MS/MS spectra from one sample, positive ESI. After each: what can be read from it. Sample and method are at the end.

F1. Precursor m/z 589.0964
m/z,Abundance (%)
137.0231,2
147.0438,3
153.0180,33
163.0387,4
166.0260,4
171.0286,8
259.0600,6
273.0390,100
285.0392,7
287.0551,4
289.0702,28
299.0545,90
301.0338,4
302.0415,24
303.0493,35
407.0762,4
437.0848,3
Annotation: C30H21O13+; most likely C30H20O13 as [M+H]+. No structure assigned. It comes off at 7.1 min.

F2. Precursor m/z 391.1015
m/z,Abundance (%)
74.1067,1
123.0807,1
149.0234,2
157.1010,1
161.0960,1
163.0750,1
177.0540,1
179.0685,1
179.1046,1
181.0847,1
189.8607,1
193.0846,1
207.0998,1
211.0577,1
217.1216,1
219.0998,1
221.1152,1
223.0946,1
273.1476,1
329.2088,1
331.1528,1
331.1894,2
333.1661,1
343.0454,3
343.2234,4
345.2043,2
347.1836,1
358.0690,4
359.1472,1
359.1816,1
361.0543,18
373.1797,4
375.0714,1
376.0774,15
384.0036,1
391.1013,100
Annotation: C19H19O9+; most likely C19H18O9 as [M+H]+. No structure assigned. Likely class: Flavonoids. It comes off at 7.1 min.
Possible structures for C19H18O9 [M+H]+ (probability): 5,3',4'-Trihydroxy-3,6,7,8-tetramethoxyflavone, COc1c(OC)c(O)c2c(=O)c(OC)c(-c3ccc(O)c(O)c3)oc2c1OC (0.14); COc1cc(-c2oc3c(OC)c(OC)c(O)c(OC)c3c(=O)c2O)ccc1O (0.08); 5,7,5'-Trihydroxy-3,6,2',4'-tetramethoxyflavone, COc1cc(OC)c(-c2oc3cc(O)c(OC)c(O)c3c(=O)c2OC)cc1O (0.08); Gardenin E, COc1c(O)cc(-c2cc(=O)c3c(O)c(OC)c(OC)c(OC)c3o2)cc1O (0.05); 5,2',4'-Trihydroxy-3,6,7,8-tetramethoxyflavone, COc1c(OC)c(O)c2c(=O)c(OC)c(-c3ccc(O)cc3O)oc2c1OC (0.05); other (0.60)

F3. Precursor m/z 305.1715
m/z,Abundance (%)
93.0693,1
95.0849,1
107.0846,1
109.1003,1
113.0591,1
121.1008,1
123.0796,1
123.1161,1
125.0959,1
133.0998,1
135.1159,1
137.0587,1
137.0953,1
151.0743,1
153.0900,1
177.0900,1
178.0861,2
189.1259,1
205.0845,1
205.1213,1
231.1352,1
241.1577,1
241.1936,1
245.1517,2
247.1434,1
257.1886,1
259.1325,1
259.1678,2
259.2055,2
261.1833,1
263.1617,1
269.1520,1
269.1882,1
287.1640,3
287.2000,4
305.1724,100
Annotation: Mass differences fit C2H2O to 263.1617. Ion formula C16H26NaO4+; adduct and structure open. This ion alone may not settle the call. It comes off at 7.6 min.

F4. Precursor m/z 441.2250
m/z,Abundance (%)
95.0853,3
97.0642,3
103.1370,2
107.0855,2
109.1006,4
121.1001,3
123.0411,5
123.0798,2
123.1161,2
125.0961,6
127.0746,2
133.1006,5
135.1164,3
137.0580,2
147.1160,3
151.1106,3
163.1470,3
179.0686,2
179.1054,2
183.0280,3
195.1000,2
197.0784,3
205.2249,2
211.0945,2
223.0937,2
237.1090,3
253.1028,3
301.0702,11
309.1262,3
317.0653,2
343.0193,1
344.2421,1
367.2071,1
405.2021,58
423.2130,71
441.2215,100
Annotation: Low-mass fragments fit 133.1006 C10H13+, 125.0961 C8H13O+, 109.1006 C8H13+. It comes off at 7.7 min.

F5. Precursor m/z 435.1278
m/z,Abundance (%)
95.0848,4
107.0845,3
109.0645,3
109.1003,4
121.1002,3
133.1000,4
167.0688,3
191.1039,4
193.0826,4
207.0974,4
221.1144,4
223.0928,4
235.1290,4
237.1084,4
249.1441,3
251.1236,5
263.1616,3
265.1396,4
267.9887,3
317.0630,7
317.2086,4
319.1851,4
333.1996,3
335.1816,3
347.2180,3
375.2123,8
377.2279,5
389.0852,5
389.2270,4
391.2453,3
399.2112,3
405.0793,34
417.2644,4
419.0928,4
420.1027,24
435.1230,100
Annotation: Mass differences fit C2H6O to 389.0852. Low-mass fragments fit 121.1002 C9H13+, 109.1003 C8H13+, 109.0645 C7H9O+, 95.0848 C7H11+. It comes off at 8.0 min.

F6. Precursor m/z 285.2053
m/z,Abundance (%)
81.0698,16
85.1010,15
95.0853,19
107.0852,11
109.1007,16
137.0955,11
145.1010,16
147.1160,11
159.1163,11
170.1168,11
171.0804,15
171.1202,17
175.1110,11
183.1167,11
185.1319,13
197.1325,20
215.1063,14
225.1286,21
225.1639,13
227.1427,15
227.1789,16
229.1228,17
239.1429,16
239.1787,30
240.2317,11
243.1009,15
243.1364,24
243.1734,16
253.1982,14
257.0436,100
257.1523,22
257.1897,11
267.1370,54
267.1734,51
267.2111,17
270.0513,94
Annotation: Ion formula probably C16H29O4+. This ion alone may not settle the call. It comes off at 8.1 min.

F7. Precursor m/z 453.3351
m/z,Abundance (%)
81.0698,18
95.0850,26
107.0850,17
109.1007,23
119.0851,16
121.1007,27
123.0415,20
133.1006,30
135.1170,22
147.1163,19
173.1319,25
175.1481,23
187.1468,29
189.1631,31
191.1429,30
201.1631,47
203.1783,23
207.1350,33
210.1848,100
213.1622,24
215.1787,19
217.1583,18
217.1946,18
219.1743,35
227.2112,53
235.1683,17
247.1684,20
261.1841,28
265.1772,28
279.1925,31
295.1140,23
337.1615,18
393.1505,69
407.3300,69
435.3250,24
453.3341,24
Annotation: Mass differences fit H2O to 435.3250, CH2O2 to 407.3300. Peaks explained: 407.3300 C29H43O+, 219.1743 C15H23O+, 201.1631 C15H21+. Ion formula C30H45O3+; adduct and structure open. It comes off at 8.3 min.

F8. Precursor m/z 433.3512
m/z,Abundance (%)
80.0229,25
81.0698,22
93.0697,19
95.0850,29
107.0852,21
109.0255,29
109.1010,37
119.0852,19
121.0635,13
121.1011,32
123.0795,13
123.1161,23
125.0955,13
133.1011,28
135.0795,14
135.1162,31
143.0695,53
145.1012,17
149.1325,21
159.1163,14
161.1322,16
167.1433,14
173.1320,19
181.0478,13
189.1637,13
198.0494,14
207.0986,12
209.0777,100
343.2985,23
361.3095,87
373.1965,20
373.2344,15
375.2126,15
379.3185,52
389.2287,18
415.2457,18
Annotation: Mass differences fit 3 H2O to 379.3185. Low-mass fragments fit 143.0695 C7H11O3+, 135.1162 C10H15+, 133.1011 C10H13+, 123.1161 C9H15+, 121.1011 C9H13+, 109.1010 C8H13+, 95.0850 C7H11+, 81.0698 C6H9+. It comes off at 8.4 min.

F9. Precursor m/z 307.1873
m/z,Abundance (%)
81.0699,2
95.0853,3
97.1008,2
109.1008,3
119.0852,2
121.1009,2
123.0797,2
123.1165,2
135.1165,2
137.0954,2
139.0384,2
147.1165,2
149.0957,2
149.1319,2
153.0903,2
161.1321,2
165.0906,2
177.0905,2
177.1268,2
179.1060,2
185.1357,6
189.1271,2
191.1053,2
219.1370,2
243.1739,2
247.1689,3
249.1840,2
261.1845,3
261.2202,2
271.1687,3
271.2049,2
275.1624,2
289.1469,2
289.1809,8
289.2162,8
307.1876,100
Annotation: Ion formula C16H28NaO4+; adduct and structure open. This ion alone may not settle the call. It comes off at 8.4 min.

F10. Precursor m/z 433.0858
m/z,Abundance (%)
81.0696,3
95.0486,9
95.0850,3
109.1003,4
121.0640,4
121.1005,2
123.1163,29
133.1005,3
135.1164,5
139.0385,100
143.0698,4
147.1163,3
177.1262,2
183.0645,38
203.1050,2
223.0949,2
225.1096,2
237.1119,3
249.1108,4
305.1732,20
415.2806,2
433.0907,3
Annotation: Low-mass fragments fit 139.0385 C7H7O3+, 135.1164 C10H15+, 123.1163 C9H15+, 95.0486 C6H7O+. Candidate ion formulas, none certain: C19H17N2O10+ (81% of fragment height). It comes off at 8.6 min.

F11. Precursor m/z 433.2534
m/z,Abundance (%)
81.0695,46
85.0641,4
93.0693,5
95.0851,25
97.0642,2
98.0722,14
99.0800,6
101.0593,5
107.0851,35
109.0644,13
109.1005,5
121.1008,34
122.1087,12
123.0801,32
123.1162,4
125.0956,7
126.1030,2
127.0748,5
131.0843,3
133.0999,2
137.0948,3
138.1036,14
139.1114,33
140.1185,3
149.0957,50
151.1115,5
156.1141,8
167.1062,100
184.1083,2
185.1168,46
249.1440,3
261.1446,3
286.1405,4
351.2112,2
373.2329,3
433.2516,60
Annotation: Low-mass fragments fit 149.0957 C10H13O+, 139.1114 C9H15O+, 123.0801 C8H11O+, 121.1008 C9H13+, 109.0644 C7H9O+, 107.0851 C8H11+, 95.0851 C7H11+, 81.0695 C6H9+. Candidate ion formulas, none certain: C20H37N2O8+ (100% of fragment height). It comes off at 9.0 min.

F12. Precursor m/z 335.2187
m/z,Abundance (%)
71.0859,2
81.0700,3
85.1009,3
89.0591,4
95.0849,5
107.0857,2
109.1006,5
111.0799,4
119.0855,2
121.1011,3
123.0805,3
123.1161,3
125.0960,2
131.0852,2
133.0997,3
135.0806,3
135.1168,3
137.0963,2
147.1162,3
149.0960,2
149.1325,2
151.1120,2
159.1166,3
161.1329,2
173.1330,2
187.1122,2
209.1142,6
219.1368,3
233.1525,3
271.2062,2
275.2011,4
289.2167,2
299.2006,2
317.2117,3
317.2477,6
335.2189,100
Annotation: Ion formula probably C18H32NaO4+. This scan alone may not settle the call. It comes off at 9.2 min.

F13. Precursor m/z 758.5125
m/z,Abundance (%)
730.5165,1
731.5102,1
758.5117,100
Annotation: Mass differences fit CO to 730.5165. C38H69N7NaO7+; most likely C38H69N7O7 as [M+Na]+. No structure assigned. Likely class: Carboxylic acids and derivatives. This ion alone may not settle the call. It comes off at 9.2 min.

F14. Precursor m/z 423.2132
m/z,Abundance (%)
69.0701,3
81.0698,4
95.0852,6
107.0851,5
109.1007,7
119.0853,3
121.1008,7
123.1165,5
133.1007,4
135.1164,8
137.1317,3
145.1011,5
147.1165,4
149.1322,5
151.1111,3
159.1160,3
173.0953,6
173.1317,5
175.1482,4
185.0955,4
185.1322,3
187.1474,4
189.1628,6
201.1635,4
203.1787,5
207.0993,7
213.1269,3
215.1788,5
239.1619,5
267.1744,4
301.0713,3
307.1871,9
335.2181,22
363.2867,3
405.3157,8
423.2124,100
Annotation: Ion formula probably C24H32NaO5+. It comes off at 9.3 min.

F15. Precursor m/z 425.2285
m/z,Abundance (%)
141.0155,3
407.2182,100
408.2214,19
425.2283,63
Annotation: Mass differences fit H2O to 407.2182. Ion formula probably C24H34NaO5+. It comes off at 9.3 min.

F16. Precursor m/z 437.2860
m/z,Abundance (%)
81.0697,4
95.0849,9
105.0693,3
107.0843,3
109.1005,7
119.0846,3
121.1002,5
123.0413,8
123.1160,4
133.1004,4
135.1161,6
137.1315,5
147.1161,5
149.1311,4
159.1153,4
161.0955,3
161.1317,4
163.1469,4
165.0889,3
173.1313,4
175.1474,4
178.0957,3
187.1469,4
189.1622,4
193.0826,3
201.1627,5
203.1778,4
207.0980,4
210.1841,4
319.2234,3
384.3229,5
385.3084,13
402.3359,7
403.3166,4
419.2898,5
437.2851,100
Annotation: Ion formula probably C23H42NaO6+. This ion alone may not settle the call. It comes off at 9.3 min.

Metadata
Source given for the study: environmental samples
Acquired on: LTQ Orbitrap Elite
This injection: material: sea spray aerosol on filter
Study: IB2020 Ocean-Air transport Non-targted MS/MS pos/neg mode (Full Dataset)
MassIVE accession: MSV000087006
